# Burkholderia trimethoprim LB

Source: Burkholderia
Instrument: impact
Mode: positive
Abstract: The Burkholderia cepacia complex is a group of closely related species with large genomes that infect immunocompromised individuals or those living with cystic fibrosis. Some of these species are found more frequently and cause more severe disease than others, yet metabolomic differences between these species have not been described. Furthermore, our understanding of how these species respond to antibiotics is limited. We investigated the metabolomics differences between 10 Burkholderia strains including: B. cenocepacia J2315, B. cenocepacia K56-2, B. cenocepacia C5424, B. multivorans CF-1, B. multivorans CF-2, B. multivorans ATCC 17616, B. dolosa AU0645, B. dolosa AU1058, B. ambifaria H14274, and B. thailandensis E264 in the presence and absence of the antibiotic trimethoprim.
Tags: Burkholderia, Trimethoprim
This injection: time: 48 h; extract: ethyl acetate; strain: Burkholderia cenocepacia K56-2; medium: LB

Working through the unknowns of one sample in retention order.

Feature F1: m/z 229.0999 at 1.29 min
{70.065, 40; 84.044, 32; 125.071, 301 C6H9N2O+; 153.102, 39; 181.096, 999 C9H13N2O2+ loss of CH4S; 182.100, 106; 227.138, 24; 229.100, 90 precursor}
Assignment: [M+H]+ of C10H16N2O2S; a weak lead is cyclo(methionylpropyl), CSCCC1NC(=O)C2CCCN2C1=O or something close to it.
Possible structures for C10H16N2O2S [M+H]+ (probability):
- cyclo(methionylpropyl), CSCCC1NC(=O)C2CCCN2C1=O (0.60)
- other (0.40)

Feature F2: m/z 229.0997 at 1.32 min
{70.065, 55 C4H8N+; 84.044, 35; 125.071, 332 C6H9N2O+; 153.103, 47 C8H13N2O+ loss of C2H4OS; 181.097, 999 C9H13N2O2+ loss of CH4S; 182.100, 102; 229.101, 71 precursor}
Assignment: [M+H]+ of C10H16N2O2S; a weak lead is cyclo(methionylpropyl), CSCCC1NC(=O)C2CCCN2C1=O or something close to it.
Possible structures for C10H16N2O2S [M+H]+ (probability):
- cyclo(methionylpropyl), CSCCC1NC(=O)C2CCCN2C1=O (0.60)
- other (0.40)

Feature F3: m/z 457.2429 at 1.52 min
{70.064, 52 C4H8N+; 107.049, 47 C7H7O+; 136.076, 139 C8H10NO+; 155.082, 51 C7H11N2O2+; 197.128, 299 C10H17N2O2+; 198.132, 53; 261.124, 999 C14H17N2O3+; 262.125, 111}
Assignment: [M+H]+ of C24H32N4O5; a weak lead is Mabetailiamide, CC(C)C1NC(=O)C2CCCN2C(=O)C(Cc2ccc(O)cc2)NC(=O)C2CCCN2C1=O or something close to it.
Possible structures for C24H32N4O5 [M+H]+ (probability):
- Mabetailiamide, CC(C)C1NC(=O)C2CCCN2C(=O)C(Cc2ccc(O)cc2)NC(=O)C2CCCN2C1=O (0.60)
- other (0.40)

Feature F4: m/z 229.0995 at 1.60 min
{70.065, 79 C4H8N+; 84.043, 33; 125.071, 293 C6H9N2O+; 153.103, 55 C8H13N2O+ loss of C2H4OS; 181.097, 999 C9H13N2O2+ loss of CH4S; 182.100, 81; 229.101, 106 precursor}
Assignment: [M+H]+ of C10H16N2O2S; a weak lead is cyclo(methionylpropyl), CSCCC1NC(=O)C2CCCN2C1=O or something close to it.
Possible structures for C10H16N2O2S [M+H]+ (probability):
- cyclo(methionylpropyl), CSCCC1NC(=O)C2CCCN2C1=O (0.60)
- other (0.40)

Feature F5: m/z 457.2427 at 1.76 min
{70.065, 109 C4H8N+; 107.049, 79 C7H7O+; 136.075, 208 C8H10NO+; 155.081, 63 C7H11N2O2+; 169.133, 29; 197.128, 350 C10H17N2O2+; 198.131, 37; 233.128, 42 C13H17N2O2+; 261.123, 999 C14H17N2O3+; 262.126, 157}
Assignment: [M+H]+ of C24H32N4O5; a weak lead is Mabetailiamide, CC(C)C1NC(=O)C2CCCN2C(=O)C(Cc2ccc(O)cc2)NC(=O)C2CCCN2C1=O or something close to it. Likely class: Carboxylic acids and derivatives.
Possible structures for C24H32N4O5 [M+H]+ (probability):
- Mabetailiamide, CC(C)C1NC(=O)C2CCCN2C(=O)C(Cc2ccc(O)cc2)NC(=O)C2CCCN2C1=O (0.60)
- other (0.40)

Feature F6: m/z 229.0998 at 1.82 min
{70.065, 57 C4H8N+; 84.044, 30; 125.070, 341 C6H9N2O+; 153.102, 59 C8H13N2O+ loss of C2H4OS; 181.097, 999 C9H13N2O2+ loss of CH4S; 182.099, 115; 229.100, 82 precursor}
Assignment: [M+H]+ of C10H16N2O2S; a weak lead is cyclo(methionylpropyl), CSCCC1NC(=O)C2CCCN2C1=O or something close to it.
Possible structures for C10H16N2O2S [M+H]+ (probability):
- cyclo(methionylpropyl), CSCCC1NC(=O)C2CCCN2C1=O (0.60)
- other (0.40)

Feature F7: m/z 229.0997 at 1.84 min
{70.064, 81; 125.070, 292 C6H9N2O+; 153.102, 53 C8H13N2O+ loss of C2H4OS; 181.096, 999 C9H13N2O2+ loss of CH4S; 182.099, 110; 229.101, 117 precursor}
Assignment: [M+H]+ of C10H16N2O2S; a weak lead is cyclo(methionylpropyl), CSCCC1NC(=O)C2CCCN2C1=O or something close to it.
Possible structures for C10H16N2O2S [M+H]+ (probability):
- cyclo(methionylpropyl), CSCCC1NC(=O)C2CCCN2C1=O (0.60)
- other (0.40)

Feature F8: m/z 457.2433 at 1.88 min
{70.064, 66 C4H8N+; 107.048, 54 C7H7O+; 136.075, 141 C8H10NO+; 155.081, 53 C7H11N2O2+; 197.128, 361 C10H17N2O2+; 198.132, 37; 233.128, 26; 261.123, 999 C14H17N2O3+; 262.126, 115}
Assignment: [M+H]+ of C24H32N4O5; a weak lead is Mabetailiamide, CC(C)C1NC(=O)C2CCCN2C(=O)C(Cc2ccc(O)cc2)NC(=O)C2CCCN2C1=O or something close to it.
Possible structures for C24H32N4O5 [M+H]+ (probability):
- Mabetailiamide, CC(C)C1NC(=O)C2CCCN2C(=O)C(Cc2ccc(O)cc2)NC(=O)C2CCCN2C1=O (0.60)
- other (0.40)

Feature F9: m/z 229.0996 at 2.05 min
{70.065, 74 C4H8N+; 84.043, 42 C4H6NO+; 125.070, 339 C6H9N2O+; 153.101, 86 C8H13N2O+ loss of C2H4OS; 181.097, 999 C9H13N2O2+ loss of CH4S; 182.101, 102; 229.100, 111 precursor}
Assignment: [M+H]+ of C10H16N2O2S; a weak lead is cyclo(methionylpropyl), CSCCC1NC(=O)C2CCCN2C1=O or something close to it.
Possible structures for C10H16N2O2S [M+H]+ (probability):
- cyclo(methionylpropyl), CSCCC1NC(=O)C2CCCN2C1=O (0.60)
- other (0.40)

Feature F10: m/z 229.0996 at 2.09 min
{70.064, 69 C4H8N+; 84.044, 32; 125.071, 279 C6H9N2O+; 153.102, 56 C8H13N2O+ loss of C2H4OS; 181.097, 999 C9H13N2O2+ loss of CH4S; 182.100, 78; 229.101, 104 precursor}
Assignment: [M+H]+ of C10H16N2O2S; a weak lead is cyclo(methionylpropyl), CSCCC1NC(=O)C2CCCN2C1=O or something close to it.
Possible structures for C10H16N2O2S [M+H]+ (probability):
- cyclo(methionylpropyl), CSCCC1NC(=O)C2CCCN2C1=O (0.60)
- other (0.40)

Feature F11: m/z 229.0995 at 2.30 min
{70.065, 50 C4H8N+; 84.044, 43 C4H6NO+; 125.071, 331 C6H9N2O+; 153.102, 55 C8H13N2O+ loss of C2H4OS; 181.097, 999 C9H13N2O2+ loss of CH4S; 182.099, 90; 229.100, 129 precursor}
Assignment: [M+H]+ of C10H16N2O2S; a weak lead is cyclo(methionylpropyl), CSCCC1NC(=O)C2CCCN2C1=O or something close to it.
Possible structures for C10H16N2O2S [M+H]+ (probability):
- cyclo(methionylpropyl), CSCCC1NC(=O)C2CCCN2C1=O (0.60)
- other (0.40)

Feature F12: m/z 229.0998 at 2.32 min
{70.065, 69 C4H8N+; 84.044, 36; 125.071, 384 C6H9N2O+; 126.073, 29; 153.102, 71 C8H13N2O+ loss of C2H4OS; 181.097, 999 C9H13N2O2+ loss of CH4S; 182.099, 106; 229.101, 154 precursor}
Assignment: [M+H]+ of C10H16N2O2S; a weak lead is cyclo(methionylpropyl), CSCCC1NC(=O)C2CCCN2C1=O or something close to it.
Possible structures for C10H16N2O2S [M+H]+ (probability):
- cyclo(methionylpropyl), CSCCC1NC(=O)C2CCCN2C1=O (0.60)
- other (0.40)

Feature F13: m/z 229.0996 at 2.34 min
{70.065, 81 C4H8N+; 84.044, 48 C4H6NO+; 125.070, 329 C6H9N2O+; 126.074, 26; 153.102, 80 C8H13N2O+ loss of C2H4OS; 181.097, 999 C9H13N2O2+ loss of CH4S; 182.100, 77; 229.100, 168 precursor}
Assignment: [M+H]+ of C10H16N2O2S; a weak lead is cyclo(methionylpropyl), CSCCC1NC(=O)C2CCCN2C1=O or something close to it.
Possible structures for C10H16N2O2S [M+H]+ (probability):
- cyclo(methionylpropyl), CSCCC1NC(=O)C2CCCN2C1=O (0.60)
- other (0.40)

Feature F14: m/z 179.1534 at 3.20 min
{111.092, 46 C6H11N2+ loss of C5H8; 123.091, 116 C7H11N2+ loss of C4H8; 149.107, 421 C9H13N2+ loss of C2H6; 150.114, 215 C9H14N2+•; 179.154, 999 precursor}
Assignment: Ion C11H19N2+, likely [M+H]+ of C11H18N2; structure open.
Possible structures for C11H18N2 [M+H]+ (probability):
- 2-butan-2-yl-3,5,6-trimethylpyrazine, CCC(C)c1nc(C)c(C)nc1C (0.37)
- CCC(C)c1cnc(C(C)C)cn1 (0.10)
- CCCc1nc(C)c(CC)nc1C (in silico) (0.04)
- other (0.49)

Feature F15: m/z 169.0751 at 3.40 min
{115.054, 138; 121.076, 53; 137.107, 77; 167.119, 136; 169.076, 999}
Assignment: Ion C11H9N2+, likely [M+H]+ of C11H8N2; structure open.

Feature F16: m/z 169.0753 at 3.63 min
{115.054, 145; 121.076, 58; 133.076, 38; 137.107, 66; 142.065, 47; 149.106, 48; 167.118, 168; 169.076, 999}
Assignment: Composition C11H9N2+; not identified further.

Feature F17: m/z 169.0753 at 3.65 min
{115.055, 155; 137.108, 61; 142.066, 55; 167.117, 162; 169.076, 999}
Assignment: Composition C11H9N2+; not identified further.

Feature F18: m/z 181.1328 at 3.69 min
{69.044, 59 C3H5N2+; 70.065, 33 C4H8N+; 95.061, 71 C5H7N2+ loss of C5H10O; 96.068, 66; 111.091, 407 C6H11N2+ loss of C4H6O; 112.096, 29; 115.054, 57; 123.091, 31 C7H11N2+ loss of C3H6O; 138.128, 66 C9H16N+ loss of HNCO; 155.154, 29; 179.154, 37; 181.133, 999 precursor}
Assignment: Ion C10H17N2O+, likely [M+H]+ of C10H16N2O; structure open.
Possible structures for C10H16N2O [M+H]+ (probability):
- 2-(2-propan-2-ylimidazol-1-yl)cyclobutan-1-ol, CC(C)c1nccn1C1CCC1O (0.12)
- other (0.88)

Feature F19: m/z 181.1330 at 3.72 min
{69.045, 78 C3H5N2+; 95.060, 80 C5H7N2+ loss of C5H10O; 96.068, 61; 111.091, 284 C6H11N2+ loss of C4H6O; 115.053, 87; 121.076, 30 C7H9N2+ loss of C3H8O; 123.091, 52 C7H11N2+ loss of C3H6O; 142.064, 32; 179.153, 43; 181.133, 999 precursor}
Assignment: Ion C10H17N2O+, likely [M+H]+ of C10H16N2O; structure open.
Possible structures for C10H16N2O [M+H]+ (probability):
- 2-(2-propan-2-ylimidazol-1-yl)cyclobutan-1-ol, CC(C)c1nccn1C1CCC1O (0.12)
- other (0.88)
